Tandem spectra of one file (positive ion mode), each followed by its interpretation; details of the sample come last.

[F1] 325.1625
325.162	50	C15H26NaO6+ precursor
307.151	7	C15H24NaO5+
251.000	5
181.049	2
174.992	22
116.995	2
98.985	100
89.060	3
87.045	2
Interpretation: Likely formula C15H26O6 ([M+Na]+, ion C15H26NaO6+). tR 119 s.

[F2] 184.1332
156.138	26	C9H18NO+
154.063	28
153.055	100
137.096	13	C9H13O+
125.060	56	C7H9O2+
123.081	24	C8H11O+
121.103	13
109.065	18	C7H9O+
107.087	13
97.065	21	C6H9O+
95.086	16	C7H11+
93.071	15
83.050	13	C5H7O+
81.070	14	C6H9+
Interpretation: The ion is C10H18NO2+. tR 119 s.

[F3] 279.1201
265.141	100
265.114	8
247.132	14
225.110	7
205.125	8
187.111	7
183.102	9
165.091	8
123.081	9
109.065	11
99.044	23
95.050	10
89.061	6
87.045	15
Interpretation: The ion is C13H20NaO5+. This ion alone may not settle the call. Much of the strong signal is not assigned to this ion. tR 120 s.

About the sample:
Listed for the study as a whole: Homo sapiens, environmental samples
Mass spectrometer: Orbitrap (Q-Exactive)
Preparation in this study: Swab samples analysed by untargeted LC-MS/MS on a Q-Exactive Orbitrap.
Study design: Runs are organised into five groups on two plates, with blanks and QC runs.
Run details: material: swab
